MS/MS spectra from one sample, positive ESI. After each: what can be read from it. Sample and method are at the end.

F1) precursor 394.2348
[58.0162,2], [70.0655,17] (C4H8N+), [72.0811,45] (C4H10N+), [84.0445,5] (C4H6NO+), [84.0808,4], [86.0966,100] (C5H12N+), [110.0714,5] (C5H8N3+), [120.0809,22] (C8H10N+), [129.1024,4] (C6H13N2O+), [136.0762,5] (C8H10NO+), [157.9761,3], [159.0762,3], [175.1185,3], [182.1299,3], [185.1652,47] (C10H21N2O+), [213.1600,14] (C11H21N2O2+ (loss of C9H11NO3)), [233.1655,4] (C14H21N2O+ (loss of C6H11NO4))
Result: C20H32N3O5+; most likely C20H31N3O5 as [M+H]+. No structure assigned. Estimated probability 0.99. tR 132 s.
Structure candidates for C20H31N3O5 [M+H]+, most likely first: Ile-Val-Tyr, CCC(C)C(N)C(=O)NC(C(=O)NC(Cc1ccc(O)cc1)C(=O)O)C(C)C (6%); Val-Ile-Tyr, CCC(C)C(NC(=O)C(N)C(C)C)C(=O)NC(Cc1ccc(O)cc1)C(=O)O (5%); other (89%)

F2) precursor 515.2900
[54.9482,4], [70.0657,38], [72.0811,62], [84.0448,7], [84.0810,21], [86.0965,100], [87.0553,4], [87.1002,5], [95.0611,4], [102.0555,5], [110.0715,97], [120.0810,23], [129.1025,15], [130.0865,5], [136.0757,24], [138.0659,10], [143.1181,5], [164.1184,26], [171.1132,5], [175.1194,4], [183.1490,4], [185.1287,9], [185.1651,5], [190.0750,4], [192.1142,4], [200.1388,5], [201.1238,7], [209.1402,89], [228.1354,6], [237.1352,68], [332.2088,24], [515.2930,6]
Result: By mass alone: 171.1132 C8H15N2O2+, 164.1184 C9H14N3+, 143.1181 C7H15N2O+, 138.0659 C6H8N3O+, 130.0865 C6H12NO2+, 129.1025 C6H13N2O+, 120.0810 C8H10N+, 110.0715 C5H8N3+, 86.0965 C5H12N+, 84.0810 C5H10N+, 84.0448 C4H6NO+, 72.0811 C4H10N+, 70.0657 C4H8N+. tR 165 s.

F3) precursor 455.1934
[70.0655,65] (C4H8N+), [72.0811,34] (C4H10N+), [73.0546,7], [84.0445,7] (C4H6NO+), [84.0809,21] (C5H10N+), [85.0397,10] (C3H5N2O+), [86.0967,88] (C5H12N+), [91.0386,5] (C3H7O3+), [96.1027,5], [110.0714,31] (C5H8N3+), [115.0503,57] (C4H7N2O2+), [120.0810,9] (C8H10N+), [129.1024,13] (C6H13N2O+), [130.0650,10] (C9H8N+), [132.0810,59] (C9H10N+), [136.0757,22] (C8H10NO+), [146.1646,5], [147.1131,8] (C6H15N2O2+), [159.0919,12] (C10H11N2+), [183.1497,12] (C10H19N2O+), [187.0869,100] (C11H11N2O+), [213.1338,8], [223.1073,6] (C11H15N2O3+), [246.1243,84] (C13H16N3O2+), [274.1192,50] (C14H16N3O3+ (loss of C9H11NO3))
Result: Likely NC(CO)C(=O)NC(Cc1c[nH]c2ccccc12)C(=O)NC(Cc1ccc(O)cc1)C(=O)O or a close isomer (C23H26N4O6, [M+H]+). Estimated probability 0.77. tR 166 s.
Structure candidates for C23H26N4O6 [M+H]+, most likely first: NC(CO)C(=O)NC(Cc1c[nH]c2ccccc12)C(=O)NC(Cc1ccc(O)cc1)C(=O)O (77%); other (23%)

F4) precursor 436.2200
[70.0655,28] (C4H8N+), [72.0811,40] (C4H10N+), [73.0840,3], [84.0811,18] (C5H10N+), [86.0967,100] (C5H12N+), [87.1003,3], [88.0395,6] (C3H6NO2+), [102.0556,4], [110.0717,7] (C5H8N3+), [120.0808,9] (C8H10N+), [129.1024,16] (C6H13N2O+), [130.0867,6] (C6H12NO2+), [136.0755,4] (C8H10NO+), [173.1266,4], [185.1651,8] (C10H21N2O+), [203.8130,4], [324.1898,6], [348.1239,20], [436.2226,31] (C20H35KN3O5+ precursor)
Result: Tentative composition C20H35KN3O5+. This ion alone may not settle the call. Estimated probability 0.75. tR 182 s.

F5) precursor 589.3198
[70.0293,3], [70.0656,50] (C4H8N+), [72.0811,22] (C4H10N+), [74.0605,5] (C3H8NO+), [84.0448,6] (C4H6NO+), [84.0810,17] (C5H10N+), [86.0967,100] (C5H12N+), [87.0556,4] (C3H7N2O+), [88.0395,16] (C3H6NO2+), [110.0717,29] (C5H8N3+), [120.0809,14] (C8H10N+), [129.1020,5] (C6H13N2O+), [130.0862,12] (C6H12NO2+), [136.0760,14] (C8H10NO+), [138.0912,3], [141.1026,5] (C7H13N2O+), [143.1182,6] (C7H15N2O+), [147.1130,3], [155.1184,6] (C8H15N2O+), [169.1335,5] (C9H17N2O+), [173.1285,3], [183.1133,5] (C9H15N2O2+), [187.1436,4], [199.0716,4], [200.1398,26] (C9H18N3O2+), [201.1243,10] (C9H17N2O3+), [201.1424,4], [203.1038,5] (C8H15N2O4+), [211.1091,4] (C10H15N2O3+), [215.1394,4], [226.1190,3], [228.1346,4] (C10H18N3O3+), [331.3466,3], [423.3115,3], [445.5182,3], [491.8542,3]
Result: Tentative composition C30H45N4O8+. This ion alone may not settle the call. Estimated probability 0.59. tR 212 s.

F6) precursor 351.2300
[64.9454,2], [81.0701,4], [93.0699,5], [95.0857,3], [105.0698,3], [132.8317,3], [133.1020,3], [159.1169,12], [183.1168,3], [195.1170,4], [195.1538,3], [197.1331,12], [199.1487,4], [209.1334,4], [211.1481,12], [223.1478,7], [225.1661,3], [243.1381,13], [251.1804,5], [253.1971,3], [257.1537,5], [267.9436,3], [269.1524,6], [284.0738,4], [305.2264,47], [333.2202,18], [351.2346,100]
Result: Precursor loses H2O to 333.2202. By mass alone: 159.1169 C12H15+, 133.1020 C10H13+, 105.0698 C8H9+, 95.0857 C7H11+, 93.0699 C7H9+, 81.0701 C6H9+. tR 258 s.

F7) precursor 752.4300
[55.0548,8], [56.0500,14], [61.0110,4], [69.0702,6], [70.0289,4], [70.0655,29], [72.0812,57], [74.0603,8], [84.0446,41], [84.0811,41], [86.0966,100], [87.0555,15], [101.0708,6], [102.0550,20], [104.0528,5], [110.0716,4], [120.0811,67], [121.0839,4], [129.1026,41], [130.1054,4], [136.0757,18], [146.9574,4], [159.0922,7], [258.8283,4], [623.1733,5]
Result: By mass alone: 159.0922 C10H11N2+, 129.1026 C6H13N2O+, 120.0811 C8H10N+, 102.0550 C4H8NO2+, 101.0708 C4H9N2O+, 87.0555 C3H7N2O+, 86.0966 C5H12N+, 84.0811 C5H10N+, 84.0446 C4H6NO+, 74.0603 C3H8NO+, 72.0812 C4H10N+, 70.0655 C4H8N+, 69.0702 C5H9+, 56.0500 C3H6N+, 55.0548 C4H7+. Formula candidates: C46H62N3O2S2+, score 0.12. tR 260 s.

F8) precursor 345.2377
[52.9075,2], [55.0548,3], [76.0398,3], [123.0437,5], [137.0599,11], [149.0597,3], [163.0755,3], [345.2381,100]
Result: By mass alone: 76.0398 C2H6NO2+, 55.0548 C4H7+. tR 409 s.

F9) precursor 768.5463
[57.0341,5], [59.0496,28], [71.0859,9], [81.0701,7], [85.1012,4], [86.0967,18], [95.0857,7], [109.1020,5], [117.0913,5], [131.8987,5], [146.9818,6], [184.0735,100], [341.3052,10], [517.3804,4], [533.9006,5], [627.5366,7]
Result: By mass alone: 117.0913 C6H13O2+, 109.1020 C8H13+, 95.0857 C7H11+, 86.0967 C5H12N+, 81.0701 C6H9+, 71.0859 C5H11+, 59.0496 C3H7O+. tR 485 s.

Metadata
Source: Mus musculus
Acquired on: Q Exactive
Extract: methanol-water (1:1)
Method: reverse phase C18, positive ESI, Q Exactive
Material: caecum
Title: ABX 3D Mouse Plates 1-16
